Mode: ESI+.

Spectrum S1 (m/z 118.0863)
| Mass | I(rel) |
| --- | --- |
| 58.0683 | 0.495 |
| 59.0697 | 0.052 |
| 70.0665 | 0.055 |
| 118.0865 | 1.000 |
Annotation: The ion is C5H12NO2+. tR 0.3 min.

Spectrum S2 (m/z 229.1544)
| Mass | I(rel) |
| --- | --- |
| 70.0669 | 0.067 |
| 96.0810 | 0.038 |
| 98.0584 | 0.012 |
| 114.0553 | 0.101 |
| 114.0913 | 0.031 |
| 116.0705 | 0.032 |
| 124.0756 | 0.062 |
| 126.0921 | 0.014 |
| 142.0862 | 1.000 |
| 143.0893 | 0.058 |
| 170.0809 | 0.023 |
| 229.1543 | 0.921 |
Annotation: Tentatively Tmap, CC(C(=O)N1CCCC1C(=O)[O-])[N+](C)(C)C (C11H21N2O3, [M]+). tR 0.4 min.
Possible structures (probability): Tmap, CC(C(=O)N1CCCC1C(=O)[O-])[N+](C)(C)C as [M]+: 0.69 | C[N+](C)(C)CCC(=O)N1CCCC1C(=O)O as [M]+ (in silico): 0.03 | other: 0.28
Peak assignments: 114.0553 = C5H8NO2+ | 124.0756 = C7H10NO+ | 142.0862 = C7H12NO2+ | 229.1543 = precursor

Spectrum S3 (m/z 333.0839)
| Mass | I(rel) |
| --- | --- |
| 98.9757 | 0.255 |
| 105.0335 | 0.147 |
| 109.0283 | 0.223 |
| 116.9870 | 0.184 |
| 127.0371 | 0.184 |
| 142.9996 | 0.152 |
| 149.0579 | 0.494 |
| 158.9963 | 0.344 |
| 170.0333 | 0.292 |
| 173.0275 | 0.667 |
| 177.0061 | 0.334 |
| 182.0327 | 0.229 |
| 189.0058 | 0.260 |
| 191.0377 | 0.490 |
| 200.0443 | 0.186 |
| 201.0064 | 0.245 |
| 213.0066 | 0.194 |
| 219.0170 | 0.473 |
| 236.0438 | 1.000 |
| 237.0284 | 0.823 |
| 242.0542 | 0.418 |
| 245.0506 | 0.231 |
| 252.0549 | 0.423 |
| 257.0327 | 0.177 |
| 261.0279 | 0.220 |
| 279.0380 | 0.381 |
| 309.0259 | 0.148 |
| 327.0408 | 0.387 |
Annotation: Candidate ion formulas, none certain: C12H18N2O7P+ (81% of fragment height). tR 0.4 min.

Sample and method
Source given for the study: food metagenome
Instrument: maXis
Preparation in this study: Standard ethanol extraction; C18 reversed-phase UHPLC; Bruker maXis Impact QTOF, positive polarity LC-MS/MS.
Study design: Global FoodOmics survey of grain, nut, seed and legume foods, each extracted with ethanol and profiled by untargeted LC-MS/MS. The runs compare food types; no intervention is applied.
Method: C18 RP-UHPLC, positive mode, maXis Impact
Extract: ethanol
Project: GFOP - Food - Plate11 grain nut
